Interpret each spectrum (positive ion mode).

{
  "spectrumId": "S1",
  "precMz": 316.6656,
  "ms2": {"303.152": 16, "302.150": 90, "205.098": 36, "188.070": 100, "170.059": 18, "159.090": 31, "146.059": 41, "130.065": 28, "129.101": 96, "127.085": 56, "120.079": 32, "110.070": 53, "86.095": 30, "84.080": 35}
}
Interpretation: Small ions: 86.095 C5H12N+, 84.080 C5H10N+. No confident formula. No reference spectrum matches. tR 3.3 min.

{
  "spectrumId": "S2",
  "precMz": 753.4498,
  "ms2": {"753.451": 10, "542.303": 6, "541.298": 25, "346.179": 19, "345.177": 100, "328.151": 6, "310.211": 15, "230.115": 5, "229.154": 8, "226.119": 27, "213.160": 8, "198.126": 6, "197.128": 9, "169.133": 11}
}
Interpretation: C35H61N8O10+; most likely C35H60N8O10 as [M+H]+. No structure assigned. tR 3.6 min.
Annotated peaks: 753.451 = C35H61N8O10+ (precursor); 310.211 = C16H28N3O3+; 229.154 = C11H21N2O3+; 226.119 = C10H16N3O3+; 213.160 = C11H21N2O2+; 198.126 = C14H16N+; 197.128 = C10H17N2O2+; 169.133 = C9H17N2O+
Possible structures for C35H60N8O10 [M+H]+ (probability): CC(C)CC(NC(=O)C(N)C(C)C)C(=O)N1CCCC1C(=O)NC(C(=O)N1CCCC1C(=O)NC(CCC(N)=O)C(=O)NC(C(=O)O)C(C)O)C(C)C (in silico), p=0.06; CCC(C)C(NC(=O)C(N)C(C)C)C(=O)N1CCCC1C(=O)NC(C(=O)N1CCCC1C(=O)NC(CCC(N)=O)C(=O)NC(C(=O)O)C(C)O)C(C)C (in silico), p=0.04; none of these, p=0.90

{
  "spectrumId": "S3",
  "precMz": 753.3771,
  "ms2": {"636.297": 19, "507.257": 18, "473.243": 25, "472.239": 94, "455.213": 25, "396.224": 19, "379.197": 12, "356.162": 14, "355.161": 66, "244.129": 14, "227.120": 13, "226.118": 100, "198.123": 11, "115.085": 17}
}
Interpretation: C33H53N8O12+; most likely C33H52N8O12 as [M+H]+. No structure assigned. tR 3.9 min.
Annotated peaks: 226.118 = C10H16N3O3+; 198.123 = C9H16N3O2+

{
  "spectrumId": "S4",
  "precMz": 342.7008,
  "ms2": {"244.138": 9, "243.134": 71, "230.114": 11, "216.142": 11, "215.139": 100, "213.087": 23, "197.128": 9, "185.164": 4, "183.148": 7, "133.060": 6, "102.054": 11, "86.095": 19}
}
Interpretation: Small ions: 102.054 C4H8NO2+, 86.095 C5H12N+. No confident formula. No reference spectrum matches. tR 3.7 min.

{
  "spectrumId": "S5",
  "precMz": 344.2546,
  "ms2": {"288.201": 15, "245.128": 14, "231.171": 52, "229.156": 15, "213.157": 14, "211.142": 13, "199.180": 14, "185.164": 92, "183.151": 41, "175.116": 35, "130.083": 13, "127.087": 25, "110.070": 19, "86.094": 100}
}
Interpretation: Small ions: 127.087 C6H11N2O+. No confident formula. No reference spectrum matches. tR 3.5 min.

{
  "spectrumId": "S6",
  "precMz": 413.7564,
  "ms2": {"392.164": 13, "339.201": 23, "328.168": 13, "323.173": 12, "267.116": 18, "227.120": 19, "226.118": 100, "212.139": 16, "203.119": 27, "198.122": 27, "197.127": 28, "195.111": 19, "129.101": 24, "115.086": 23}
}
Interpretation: Small ions: 115.086 C5H11N2O+. No confident formula. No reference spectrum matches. tR 4.0 min.

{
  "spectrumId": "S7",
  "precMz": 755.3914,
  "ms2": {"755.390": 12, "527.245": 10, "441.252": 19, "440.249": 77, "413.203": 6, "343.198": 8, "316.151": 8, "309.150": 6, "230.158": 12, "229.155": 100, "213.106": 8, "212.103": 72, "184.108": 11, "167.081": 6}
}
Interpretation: C33H55N8O12+; most likely C33H54N8O12 as [M+H]+. No structure assigned. tR 3.8 min.
Annotated peaks: 755.390 = C33H55N8O12+ (precursor); 309.150 = C9H21N6O6+; 229.155 = C11H21N2O3+; 212.103 = C9H14N3O3+; 184.108 = C8H14N3O2+; 167.081 = C8H11N2O2+

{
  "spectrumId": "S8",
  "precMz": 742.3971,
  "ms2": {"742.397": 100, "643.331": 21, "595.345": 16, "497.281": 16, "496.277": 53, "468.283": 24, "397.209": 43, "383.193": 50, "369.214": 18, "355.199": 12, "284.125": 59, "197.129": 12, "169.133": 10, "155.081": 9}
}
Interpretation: Tentatively CCC(C)C(NC(=O)C(CCC(=O)O)NC(=O)CNC(=O)C1CCCN1C(=O)C(N)C(C)C)C(=O)NC(C(=O)NC(CCC(=O)O)C(=O)O)C(C)C or a related isomer (C33H55N7O12, [M+H]+). tR 3.3 min.
Annotated peaks: 742.397 = C33H56N7O12+ (precursor); 643.331 = C28H47N6O11+ loss of C5H9NO; 496.277 = C23H38N5O7+; 355.199 = C21H27N2O3+; 197.129 = C10H17N2O2+; 169.133 = C9H17N2O+; 155.081 = C7H11N2O2+
Possible structures for C33H55N7O12 [M+H]+ (probability): CCC(C)C(NC(=O)C(CCC(=O)O)NC(=O)CNC(=O)C1CCCN1C(=O)C(N)C(C)C)C(=O)NC(C(=O)NC(CCC(=O)O)C(=O)O)C(C)C, p=0.62; CC(C)CC(NC(=O)C(CCC(=O)O)NC(=O)CNC(=O)C1CCCN1C(=O)C(N)C(C)C)C(=O)NC(C(=O)NC(CCC(=O)O)C(=O)O)C(C)C (in silico), p=0.03; none of these, p=0.35

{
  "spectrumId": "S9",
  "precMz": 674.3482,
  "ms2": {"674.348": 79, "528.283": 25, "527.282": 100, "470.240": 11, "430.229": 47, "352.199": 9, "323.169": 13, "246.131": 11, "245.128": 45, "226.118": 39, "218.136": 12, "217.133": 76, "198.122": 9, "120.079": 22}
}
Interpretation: [M+H]+ of C32H47N7O9; probably CC(C)C(NC(=O)C(CO)NC(=O)C(CCC(N)=O)NC(=O)C1CCCN1C(=O)C1CCCN1C(=O)C(N)Cc1ccccc1)C(=O)O or a near isomer. Likely class: Polypeptides. tR 3.8 min.
Annotated peaks: 674.348 = C32H48N7O9+ (precursor); 245.128 = C14H17N2O2+; 226.118 = C10H16N3O3+; 217.133 = C13H17N2O+; 198.122 = C9H16N3O2+; 120.079 = C8H10N+
Possible structures for C32H47N7O9 [M+H]+ (probability): CC(C)C(NC(=O)C(CO)NC(=O)C(CCC(N)=O)NC(=O)C1CCCN1C(=O)C1CCCN1C(=O)C(N)Cc1ccccc1)C(=O)O, p=0.74; none of these, p=0.26

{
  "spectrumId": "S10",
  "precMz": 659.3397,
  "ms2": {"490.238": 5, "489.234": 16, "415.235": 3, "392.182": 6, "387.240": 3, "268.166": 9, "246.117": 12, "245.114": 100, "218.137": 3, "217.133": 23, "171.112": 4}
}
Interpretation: [M+H]+ of C32H46N6O9; probably CC(NC(=O)C(N)C(C)C)C(=O)N1CCCC1C(=O)NC(Cc1ccccc1)C(=O)N1CCCC1C(=O)NC(CCC(=O)O)C(=O)O or a near isomer. Likely class: Carboxylic acids and derivatives. tR 3.6 min.
Annotated peaks: 217.133 = C13H17N2O+
Possible structures for C32H46N6O9 [M+H]+ (probability): CC(NC(=O)C(N)C(C)C)C(=O)N1CCCC1C(=O)NC(Cc1ccccc1)C(=O)N1CCCC1C(=O)NC(CCC(=O)O)C(=O)O, p=0.80; none of these, p=0.20

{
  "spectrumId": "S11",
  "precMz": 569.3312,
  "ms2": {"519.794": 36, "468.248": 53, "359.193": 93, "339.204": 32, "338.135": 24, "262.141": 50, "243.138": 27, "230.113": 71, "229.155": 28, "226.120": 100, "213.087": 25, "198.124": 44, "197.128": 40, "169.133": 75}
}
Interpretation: No confident formula. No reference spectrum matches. tR 3.9 min.

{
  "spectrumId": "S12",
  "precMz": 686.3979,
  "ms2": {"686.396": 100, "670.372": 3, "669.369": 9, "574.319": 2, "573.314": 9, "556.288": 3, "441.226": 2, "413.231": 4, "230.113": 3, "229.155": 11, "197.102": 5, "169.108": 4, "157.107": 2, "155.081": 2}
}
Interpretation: Tentatively CCC(C)C(NC(=O)C1CCCN1C(=O)C(Cc1ccccc1)NC(=O)C1CCCN1C(=O)CNC(=O)C(N)CCCNC(=N)N)C(=O)O or a related isomer (C33H51N9O7, [M+H]+). Likely class: Polypeptides. tR 3.9 min.
Annotated peaks: 686.396 = C33H52N9O7+ (precursor); 669.369 = C33H49N8O7+ loss of NH3; 229.155 = C11H21N2O3+; 169.108 = C7H13N4O+; 157.107 = C6H13N4O+; 155.081 = C7H11N2O2+
Possible structures for C33H51N9O7 [M+H]+ (probability): CCC(C)C(NC(=O)C1CCCN1C(=O)C(Cc1ccccc1)NC(=O)C1CCCN1C(=O)CNC(=O)C(N)CCCNC(=N)N)C(=O)O, p=0.64; CC(C)CC(NC(=O)C1CCCN1C(=O)C(Cc1ccccc1)NC(=O)C1CCCN1C(=O)CNC(=O)C(N)CCCNC(=N)N)C(=O)O (in silico), p=0.03; none of these, p=0.33

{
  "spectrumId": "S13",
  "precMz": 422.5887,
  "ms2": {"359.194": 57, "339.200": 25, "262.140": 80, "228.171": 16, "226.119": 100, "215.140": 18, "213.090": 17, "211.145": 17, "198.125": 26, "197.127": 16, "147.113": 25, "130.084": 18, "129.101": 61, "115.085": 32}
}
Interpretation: Small ions: 115.085 C5H11N2O+. No confident formula. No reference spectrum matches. tR 3.7 min.

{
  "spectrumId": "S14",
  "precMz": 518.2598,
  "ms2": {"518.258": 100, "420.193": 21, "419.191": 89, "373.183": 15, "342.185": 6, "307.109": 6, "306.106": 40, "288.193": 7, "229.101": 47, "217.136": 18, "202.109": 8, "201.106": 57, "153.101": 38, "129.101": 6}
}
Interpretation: C23H37N5NaO7+; most likely C23H37N5O7 as [M+Na]+. No structure assigned. This scan alone may not settle the call. tR 3.7 min.
Annotated peaks: 518.258 = C23H37N5NaO7+ (precursor); 153.101 = C8H13N2O+; 129.101 = C6H13N2O+

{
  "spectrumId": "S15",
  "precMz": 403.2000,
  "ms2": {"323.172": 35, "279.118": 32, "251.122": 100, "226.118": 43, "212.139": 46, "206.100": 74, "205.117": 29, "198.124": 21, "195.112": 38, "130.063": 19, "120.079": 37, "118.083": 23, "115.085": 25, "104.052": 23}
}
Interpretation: Small ions: 115.085 C5H11N2O+. No confident formula. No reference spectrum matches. tR 3.7 min.

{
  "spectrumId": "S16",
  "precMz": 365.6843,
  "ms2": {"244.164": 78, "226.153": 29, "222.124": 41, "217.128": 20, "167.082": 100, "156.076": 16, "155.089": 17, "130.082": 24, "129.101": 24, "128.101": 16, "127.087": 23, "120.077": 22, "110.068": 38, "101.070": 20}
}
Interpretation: Small ions: 127.087 C6H11N2O+, 101.070 C4H9N2O+. No confident formula. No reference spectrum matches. tR 3.3 min.

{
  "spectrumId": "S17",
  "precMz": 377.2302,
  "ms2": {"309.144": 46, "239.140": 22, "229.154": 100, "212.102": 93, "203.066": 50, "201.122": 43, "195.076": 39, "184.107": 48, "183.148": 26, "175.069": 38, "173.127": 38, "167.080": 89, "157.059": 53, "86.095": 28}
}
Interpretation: Small ions: 86.095 C5H12N+. No confident formula. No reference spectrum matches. tR 3.8 min.

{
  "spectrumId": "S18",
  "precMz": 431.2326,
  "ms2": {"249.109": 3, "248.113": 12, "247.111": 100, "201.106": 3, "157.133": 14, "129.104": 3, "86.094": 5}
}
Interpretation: Tentatively CCC(C)C(NC(=O)C(C)N)C(=O)N1CCCC1C(=O)NC(CCSC)C(=O)O or a related isomer (C19H34N4O5S, [M+H]+). Likely class: Polypeptides. tR 3.3 min.
Annotated peaks: 247.111 = C10H19N2O3S+; 157.133 = C8H17N2O+
Possible structures for C19H34N4O5S [M+H]+ (probability): CCC(C)C(NC(=O)C(C)N)C(=O)N1CCCC1C(=O)NC(CCSC)C(=O)O, p=0.35; CSCCC(NC(=O)C1CCCN1C(=O)C(CC(C)C)NC(=O)C(C)N)C(=O)O, p=0.18; none of these, p=0.47

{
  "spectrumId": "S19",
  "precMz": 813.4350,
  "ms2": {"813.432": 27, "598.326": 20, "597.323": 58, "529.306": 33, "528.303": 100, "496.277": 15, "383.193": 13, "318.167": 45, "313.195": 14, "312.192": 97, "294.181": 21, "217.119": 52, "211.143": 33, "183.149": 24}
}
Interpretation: C36H61N8O13+; most likely C36H60N8O13 as [M+H]+. No structure assigned. tR 3.4 min.
Annotated peaks: 813.432 = C36H61N8O13+ (precursor); 294.181 = C15H24N3O3+; 211.143 = C11H19N2O2+; 183.149 = C10H19N2O+

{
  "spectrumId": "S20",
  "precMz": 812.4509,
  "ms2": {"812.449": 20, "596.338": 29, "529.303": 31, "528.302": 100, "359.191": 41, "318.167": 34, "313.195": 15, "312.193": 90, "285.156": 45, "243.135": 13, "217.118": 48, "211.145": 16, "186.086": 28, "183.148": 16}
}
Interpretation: C36H62N9O12+; most likely C36H61N9O12 as [M+H]+. No structure assigned. tR 3.3 min.
Annotated peaks: 812.449 = C36H62N9O12+ (precursor); 211.145 = C11H19N2O2+; 186.086 = C7H12N3O3+; 183.148 = C10H19N2O+

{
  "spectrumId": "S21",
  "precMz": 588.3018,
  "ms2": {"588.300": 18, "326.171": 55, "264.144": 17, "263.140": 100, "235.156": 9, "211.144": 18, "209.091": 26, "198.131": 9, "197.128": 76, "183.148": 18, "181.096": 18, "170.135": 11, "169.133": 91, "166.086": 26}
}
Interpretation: [M+H]+ of C29H41N5O8; probably CC(C)C(NC(=O)C1CCCN1)C(=O)NC(CCC(=O)O)C(=O)N1CCCC1C(=O)NC(Cc1ccccc1)C(=O)O or a near isomer. Likely class: Polypeptides. tR 3.8 min.
Annotated peaks: 588.300 = C29H42N5O8+ (precursor); 326.171 = C15H24N3O5+; 211.144 = C11H19N2O2+; 209.091 = C10H13N2O3+; 197.128 = C10H17N2O2+; 183.148 = C10H19N2O+; 181.096 = C9H13N2O2+; 169.133 = C9H17N2O+; 166.086 = C9H12NO2+
Possible structures for C29H41N5O8 [M+H]+ (probability): CC(C)C(NC(=O)C1CCCN1)C(=O)NC(CCC(=O)O)C(=O)N1CCCC1C(=O)NC(Cc1ccccc1)C(=O)O, p=0.79; none of these, p=0.21

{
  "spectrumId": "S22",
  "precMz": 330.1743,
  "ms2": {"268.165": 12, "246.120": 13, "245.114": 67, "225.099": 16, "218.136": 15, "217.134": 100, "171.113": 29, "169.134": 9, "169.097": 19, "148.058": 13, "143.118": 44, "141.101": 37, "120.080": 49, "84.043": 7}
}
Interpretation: No confident formula. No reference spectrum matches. tR 3.7 min.

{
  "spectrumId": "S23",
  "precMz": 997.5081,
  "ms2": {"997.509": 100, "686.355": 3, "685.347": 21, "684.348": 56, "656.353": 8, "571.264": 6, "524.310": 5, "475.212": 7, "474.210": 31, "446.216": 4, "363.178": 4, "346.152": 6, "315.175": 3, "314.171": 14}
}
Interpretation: C46H69N12O13+; most likely C46H68N12O13 as [M+H]+. No structure assigned. tR 3.3 min.
Possible structures for C46H68N12O13 [M+H]+ (probability): CC(C)CC(NC(=O)C1CCCN1C(=O)C(CCC(N)=O)NC(=O)C(Cc1cnc[nH]1)NC(=O)C1CCCN1C(=O)C1CCC(=O)N1)C(=O)N1CCCC1C(=O)N1CCCC1C(=O)NC(C(=O)O)C(C)O (in silico), p=0.08; CCC(C)C(NC(=O)C1CCCN1C(=O)C(CCC(N)=O)NC(=O)C(Cc1cnc[nH]1)NC(=O)C1CCCN1C(=O)C1CCC(=O)N1)C(=O)N1CCCC1C(=O)N1CCCC1C(=O)NC(C(=O)O)C(C)O (in silico), p=0.03; none of these, p=0.89

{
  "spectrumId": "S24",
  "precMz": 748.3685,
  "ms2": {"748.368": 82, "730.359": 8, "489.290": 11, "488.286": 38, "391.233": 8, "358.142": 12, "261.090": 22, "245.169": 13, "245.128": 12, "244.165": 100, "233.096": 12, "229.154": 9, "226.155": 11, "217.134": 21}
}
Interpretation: [M+H]+ of C35H53N7O9S; probably CSCCC(NC(=O)C(N)CCC(=O)O)C(=O)N1CCCC1C(=O)NC(Cc1ccccc1)C(=O)N1CCCC1C(=O)NC(CCCCN)C(=O)O or a near isomer. Likely class: Polypeptides. tR 3.4 min.
Annotated peaks: 748.368 = C35H54N7O9S+ (precursor); 730.359 = C35H52N7O8S+ loss of H2O; 245.128 = C14H17N2O2+; 244.165 = C11H22N3O3+; 229.154 = C11H21N2O3+; 226.155 = C11H20N3O2+; 217.134 = C13H17N2O+
Possible structures for C35H53N7O9S [M+H]+ (probability): CSCCC(NC(=O)C(N)CCC(=O)O)C(=O)N1CCCC1C(=O)NC(Cc1ccccc1)C(=O)N1CCCC1C(=O)NC(CCCCN)C(=O)O, p=0.76; none of these, p=0.24

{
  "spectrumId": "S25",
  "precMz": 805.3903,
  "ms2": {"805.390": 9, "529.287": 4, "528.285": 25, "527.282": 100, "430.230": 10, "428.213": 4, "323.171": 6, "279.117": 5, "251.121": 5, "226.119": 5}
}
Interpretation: C37H57N8O10S+; most likely C37H56N8O10S as [M+H]+. No structure assigned. tR 3.7 min.
Possible structures for C37H56N8O10S [M+H]+ (probability): CSCCC(N)C(=O)NC(Cc1ccccc1)C(=O)N1CCCC1C(=O)N1CCCC1C(=O)NC(CCC(N)=O)C(=O)NC(CO)C(=O)NC(C(=O)O)C(C)C (in silico), p=0.21; none of these, p=0.79

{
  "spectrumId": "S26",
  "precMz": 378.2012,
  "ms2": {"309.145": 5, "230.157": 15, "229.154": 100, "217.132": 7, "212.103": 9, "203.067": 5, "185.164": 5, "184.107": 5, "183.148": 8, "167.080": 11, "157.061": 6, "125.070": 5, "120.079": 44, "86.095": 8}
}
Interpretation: Best ion formula, uncertain: C19H28N3O5+. tR 3.8 min.
Annotated peaks: 229.154 = C11H21N2O3+; 217.132 = C13H17N2O+; 212.103 = C9H14N3O3+; 185.164 = C10H21N2O+; 184.107 = C8H14N3O2+; 183.148 = C10H19N2O+; 167.080 = C8H11N2O2+; 157.061 = C6H9N2O3+; 125.070 = C6H9N2O+; 120.079 = C8H10N+; 86.095 = C5H12N+

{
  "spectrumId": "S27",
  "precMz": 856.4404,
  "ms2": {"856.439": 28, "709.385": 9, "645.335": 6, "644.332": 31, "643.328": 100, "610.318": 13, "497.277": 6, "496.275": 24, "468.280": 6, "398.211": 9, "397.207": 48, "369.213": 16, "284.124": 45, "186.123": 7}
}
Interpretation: C37H62N9O14+; most likely C37H61N9O14 as [M+H]+. No structure assigned. Likely class: Carboxylic acids and derivatives. tR 3.5 min.
Annotated peaks: 856.439 = C37H62N9O14+ (precursor); 186.123 = C8H16N3O2+
Possible structures for C37H61N9O14 [M+H]+ (probability): CCC(C)C(NC(=O)C(CCC(=O)O)NC(=O)CNC(=O)C1CCCN1C(=O)C(NC(=O)C(N)CC(N)=O)C(C)C)C(=O)NC(C(=O)NC(CCC(=O)O)C(=O)O)C(C)C (in silico), p=0.07; CC(C)CC(NC(=O)C(CCC(=O)O)NC(=O)CNC(=O)C1CCCN1C(=O)C(NC(=O)C(N)CC(N)=O)C(C)C)C(=O)NC(C(=O)NC(CCC(=O)O)C(=O)O)C(C)C (in silico), p=0.04; none of these, p=0.89

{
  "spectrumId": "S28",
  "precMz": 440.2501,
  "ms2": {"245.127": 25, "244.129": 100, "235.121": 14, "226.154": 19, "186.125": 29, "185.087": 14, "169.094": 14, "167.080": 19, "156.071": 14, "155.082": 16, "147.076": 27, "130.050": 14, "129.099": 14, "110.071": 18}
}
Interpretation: C20H34N5O6+; most likely C20H33N5O6 as [M+H]+. No structure assigned. This scan alone may not settle the call. tR 3.4 min.
Annotated peaks: 245.127 = C14H17N2O2+; 244.129 = C10H18N3O4+; 235.121 = C16H15N2+; 226.154 = C11H20N3O2+; 147.076 = C5H11N2O3+; 130.050 = C5H8NO3+; 110.071 = C5H8N3+
Possible structures for C20H33N5O6 [M+H]+ (probability): CC(C)C(NC(=O)C1CCCN1)C(=O)N1CCCC1C(=O)NC(CCC(N)=O)C(=O)O (in silico), p=0.13; none of these, p=0.87

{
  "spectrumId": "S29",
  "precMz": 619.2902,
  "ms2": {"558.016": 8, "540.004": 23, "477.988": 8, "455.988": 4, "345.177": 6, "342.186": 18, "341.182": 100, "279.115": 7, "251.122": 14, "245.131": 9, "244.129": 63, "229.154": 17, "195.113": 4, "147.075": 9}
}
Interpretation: C29H43N6O7S+; most likely C29H42N6O7S as [M+H]+. No structure assigned. Likely class: Polypeptides. tR 3.5 min.
Annotated peaks: 229.154 = C11H21N2O3+; 195.113 = C10H15N2O2+; 147.075 = C5H11N2O3+
Possible structures for C29H42N6O7S [M+H]+ (probability): CSCCC(N)C(=O)NC(Cc1ccccc1)C(=O)N1CCCC1C(=O)N1CCCC1C(=O)NC(CCC(N)=O)C(=O)O (in silico), p=0.19; none of these, p=0.81

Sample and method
Sample origin: Staphylococcus aureus
MS platform: impact
Method: positive polarity, MS2
Medium: CA-MHB
Strain: D592
Time: 5.25 h
Study: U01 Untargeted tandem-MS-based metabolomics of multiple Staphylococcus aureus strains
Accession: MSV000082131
